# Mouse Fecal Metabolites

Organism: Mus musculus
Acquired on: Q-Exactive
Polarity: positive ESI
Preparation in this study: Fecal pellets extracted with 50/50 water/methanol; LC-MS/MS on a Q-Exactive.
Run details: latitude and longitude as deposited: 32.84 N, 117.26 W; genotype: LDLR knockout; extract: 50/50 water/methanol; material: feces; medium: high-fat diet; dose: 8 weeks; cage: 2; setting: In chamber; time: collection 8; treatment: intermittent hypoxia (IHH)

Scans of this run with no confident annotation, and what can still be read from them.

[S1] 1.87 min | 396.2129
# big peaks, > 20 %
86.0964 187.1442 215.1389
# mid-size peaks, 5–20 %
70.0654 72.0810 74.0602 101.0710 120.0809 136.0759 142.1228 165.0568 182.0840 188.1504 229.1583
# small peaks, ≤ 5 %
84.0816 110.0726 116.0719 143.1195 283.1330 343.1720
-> Assigned ions: 215.1389 C10H19N2O3+, 187.1442 C9H19N2O2+, 101.0710 C4H9N2O+, 86.0964 C5H12N+, 72.0810 C4H10N+, 70.0654 C4H8N+. Ion C19H30N3O6+, likely [M+H]+ of C19H29N3O6; structure open. Class: Polypeptides. Confidence 0.99.
Ranked candidates for C19H29N3O6 [M+H]+: Thr-Leu-Tyr, CC(C)CC(NC(=O)C(N)C(C)O)C(=O)NC(Cc1ccc(O)cc1)C(=O)O: 0.27 | Thr-Ile-Tyr, CCC(C)C(NC(=O)C(N)C(C)O)C(=O)NC(Cc1ccc(O)cc1)C(=O)O: 0.11 | other: 0.62

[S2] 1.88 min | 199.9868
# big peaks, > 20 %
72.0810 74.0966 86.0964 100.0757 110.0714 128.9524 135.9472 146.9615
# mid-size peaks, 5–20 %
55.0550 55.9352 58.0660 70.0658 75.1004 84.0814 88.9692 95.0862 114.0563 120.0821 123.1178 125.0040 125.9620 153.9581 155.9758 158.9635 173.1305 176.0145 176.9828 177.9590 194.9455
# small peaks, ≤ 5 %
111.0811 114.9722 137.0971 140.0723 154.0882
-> Likely iron adduct ion: FeC5H8N2O3+. This scan alone may not settle the call. Confidence 0.70.

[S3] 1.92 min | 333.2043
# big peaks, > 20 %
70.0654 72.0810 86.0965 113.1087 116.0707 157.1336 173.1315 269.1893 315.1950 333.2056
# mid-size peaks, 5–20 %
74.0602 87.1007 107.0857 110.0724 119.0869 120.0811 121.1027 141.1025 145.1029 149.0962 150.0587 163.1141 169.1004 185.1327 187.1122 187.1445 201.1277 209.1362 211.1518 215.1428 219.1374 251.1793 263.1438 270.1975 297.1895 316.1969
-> Precursor loses H2O to 315.1950, CH2O2 + H2O to 269.1893. Fragments with one fitting formula: 120.0811 C8H10N+, 116.0707 C5H10NO2+, 86.0965 C5H12N+, 72.0810 C4H10N+, 70.0654 C4H8N+.

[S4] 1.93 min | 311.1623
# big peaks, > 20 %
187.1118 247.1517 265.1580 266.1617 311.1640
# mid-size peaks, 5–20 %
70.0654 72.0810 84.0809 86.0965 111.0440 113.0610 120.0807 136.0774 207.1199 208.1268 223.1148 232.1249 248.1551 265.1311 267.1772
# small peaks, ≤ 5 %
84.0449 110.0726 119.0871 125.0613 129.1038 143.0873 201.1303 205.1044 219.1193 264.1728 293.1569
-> Precursor loses CH2O2 to 265.1580. Fragments with one fitting formula: 120.0807 C8H10N+, 86.0965 C5H12N+, 84.0809 C5H10N+, 72.0810 C4H10N+, 70.0654 C4H8N+.

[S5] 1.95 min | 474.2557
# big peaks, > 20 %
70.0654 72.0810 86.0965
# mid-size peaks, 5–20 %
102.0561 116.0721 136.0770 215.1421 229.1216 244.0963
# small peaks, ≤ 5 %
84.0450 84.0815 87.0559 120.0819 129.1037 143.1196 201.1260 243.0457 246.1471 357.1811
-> Ion C20H36N5O8+, likely [M+H]+ of C20H35N5O8; structure open. This scan alone may not settle the call. Confidence 0.90.

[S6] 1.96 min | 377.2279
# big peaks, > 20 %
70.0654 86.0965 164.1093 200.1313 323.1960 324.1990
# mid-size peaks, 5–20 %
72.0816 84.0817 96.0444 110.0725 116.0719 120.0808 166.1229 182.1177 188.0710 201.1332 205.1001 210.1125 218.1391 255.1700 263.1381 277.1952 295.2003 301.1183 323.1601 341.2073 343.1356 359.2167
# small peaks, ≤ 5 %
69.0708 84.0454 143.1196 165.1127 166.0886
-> Peaks explained: 323.1960 C17H27N2O4+, 86.0965 C5H12N+, 70.0654 C4H8N+. Ion C17H33N2O7+, likely [M+H]+ of C17H32N2O7; structure open. Confidence 0.89.

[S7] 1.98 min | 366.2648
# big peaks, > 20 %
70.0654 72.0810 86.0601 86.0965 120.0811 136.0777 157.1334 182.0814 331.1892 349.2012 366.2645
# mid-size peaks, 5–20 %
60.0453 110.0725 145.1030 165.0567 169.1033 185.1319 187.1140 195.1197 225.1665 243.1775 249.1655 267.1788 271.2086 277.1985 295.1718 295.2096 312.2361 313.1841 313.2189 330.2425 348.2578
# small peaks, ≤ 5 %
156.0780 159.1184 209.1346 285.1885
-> Precursor loses 2 H2O to 330.2425. Fragments with one fitting formula: 120.0811 C8H10N+, 86.0965 C5H12N+, 86.0601 C4H8NO+, 72.0810 C4H10N+, 70.0654 C4H8N+.

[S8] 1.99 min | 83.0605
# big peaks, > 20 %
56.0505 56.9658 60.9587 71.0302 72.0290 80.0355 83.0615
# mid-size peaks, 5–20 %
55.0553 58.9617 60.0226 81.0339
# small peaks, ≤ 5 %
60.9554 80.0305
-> The ion is C4H7N2+. This scan alone may not settle the call. Some main peaks are unassigned, so the spectrum may be mixed.

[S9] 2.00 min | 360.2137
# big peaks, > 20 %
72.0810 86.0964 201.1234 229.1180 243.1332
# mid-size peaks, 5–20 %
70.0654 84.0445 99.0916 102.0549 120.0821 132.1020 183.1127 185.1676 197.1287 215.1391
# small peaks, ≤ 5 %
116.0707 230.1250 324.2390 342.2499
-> Main product ions: 201.1234 C9H17N2O3+, 86.0964 C5H12N+, 72.0810 C4H10N+. Ion C16H30N3O6+, likely [M+H]+ of C16H29N3O6; structure open. Confidence 1.00.
Ranked candidates for C16H29N3O6 [M+H]+: Val-Glu-Ile, CCC(C)C(NC(=O)C(CCC(=O)O)NC(=O)C(N)C(C)C)C(=O)O: 0.07 | Glu-Val-Ile, CCC(C)C(NC(=O)C(NC(=O)C(N)CCC(=O)O)C(C)C)C(=O)O: 0.03 | other: 0.90

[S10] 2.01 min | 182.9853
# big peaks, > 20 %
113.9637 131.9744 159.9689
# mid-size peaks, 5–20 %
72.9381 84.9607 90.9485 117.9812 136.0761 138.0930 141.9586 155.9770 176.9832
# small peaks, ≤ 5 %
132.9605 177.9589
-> Reads as inorganic or metal-containing ion. Confidence 0.80.

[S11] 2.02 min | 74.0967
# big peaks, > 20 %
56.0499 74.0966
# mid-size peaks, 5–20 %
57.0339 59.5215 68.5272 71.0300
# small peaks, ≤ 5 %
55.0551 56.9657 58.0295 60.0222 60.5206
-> Tentative composition C4H12N+. May be an in-source fragment.

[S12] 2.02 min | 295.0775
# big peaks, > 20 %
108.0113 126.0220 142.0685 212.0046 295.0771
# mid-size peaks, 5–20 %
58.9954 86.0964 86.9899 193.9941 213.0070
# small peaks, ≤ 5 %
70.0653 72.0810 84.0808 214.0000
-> Assigned ions: 212.0046 C5H10NO4S2+, 142.0685 C7H12NS+, 126.0220 C2H8NO3S+, 108.0113 C2H6NO2S+. Ion C10H19N2O4S2+, likely [M+H]+ of C10H18N2O4S2; structure open. Confidence 0.81.
Ranked candidates for C10H18N2O4S2 [M+H]+: CCC(C)C1=NC(C(=O)NCCS(=O)(=O)O)CS1: 0.48 | other: 0.52

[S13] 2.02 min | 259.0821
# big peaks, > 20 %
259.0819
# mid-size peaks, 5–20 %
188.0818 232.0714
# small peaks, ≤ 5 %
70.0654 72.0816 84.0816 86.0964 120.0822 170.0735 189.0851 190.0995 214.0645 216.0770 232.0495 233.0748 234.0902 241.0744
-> Ion C12H11N4O3+, likely [M+H]+ of C12H10N4O3; structure open. Confidence 0.85.
Ranked candidates for C12H10N4O3 [M+H]+: 11-hydroxylumichrome, Cc1cc2nc3[nH]c(=O)[nH]c(=O)c3nc2cc1CO: 0.17 | 8-methoxy-7-methyl-1H-benzo[g]pteridine-2,4-dione, COc1cc2nc3[nH]c(=O)[nH]c(=O)c3nc2cc1C: 0.04 | 8-(hydroxymethyl)-7-methyl-1H-benzo[g]pteridine-2,4-dione, Cc1cc2nc3c(=O)[nH]c(=O)nc-3[nH]c2cc1CO (in silico): 0.03 | other: 0.76

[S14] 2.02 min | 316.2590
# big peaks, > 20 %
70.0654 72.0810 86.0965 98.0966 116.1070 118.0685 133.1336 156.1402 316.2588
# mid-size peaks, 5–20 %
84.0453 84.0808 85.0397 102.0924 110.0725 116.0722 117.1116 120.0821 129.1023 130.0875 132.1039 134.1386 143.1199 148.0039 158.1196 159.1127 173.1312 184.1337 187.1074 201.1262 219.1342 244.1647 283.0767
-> Candidate ion formulas, none certain: C16H34N3O3+, score 0.19. Fragments with one fitting formula: 133.1336 C6H17N2O+, 98.0966 C6H12N+, 86.0965 C5H12N+, 72.0810 C4H10N+, 70.0654 C4H8N+.

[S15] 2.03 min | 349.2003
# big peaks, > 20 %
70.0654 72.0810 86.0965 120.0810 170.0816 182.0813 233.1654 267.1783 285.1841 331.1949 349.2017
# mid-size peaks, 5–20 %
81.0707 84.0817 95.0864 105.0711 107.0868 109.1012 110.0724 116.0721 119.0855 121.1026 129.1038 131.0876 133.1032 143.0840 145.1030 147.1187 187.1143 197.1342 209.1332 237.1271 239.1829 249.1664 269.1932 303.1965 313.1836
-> Precursor loses CH2O2 to 303.1965, CH2O2 + H2O to 285.1841. Fragments with one fitting formula: 120.0810 C8H10N+, 119.0855 C9H11+, 86.0965 C5H12N+, 72.0810 C4H10N+, 70.0654 C4H8N+.

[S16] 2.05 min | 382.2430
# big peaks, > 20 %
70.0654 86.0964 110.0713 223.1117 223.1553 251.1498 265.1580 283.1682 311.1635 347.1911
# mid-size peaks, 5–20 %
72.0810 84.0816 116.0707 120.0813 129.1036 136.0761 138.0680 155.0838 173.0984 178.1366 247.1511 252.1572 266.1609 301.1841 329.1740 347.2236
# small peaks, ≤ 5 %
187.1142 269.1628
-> Fragments: 223.1553 C11H19N4O+, 110.0713 C5H8N3+. [M+H]+ of C18H31N5O4; a weak lead is CCC(C)C(NC(=O)C(Cc1cnc[nH]1)NC(=O)C(N)CC(C)C)C(=O)O or something close to it. Confidence 0.50.
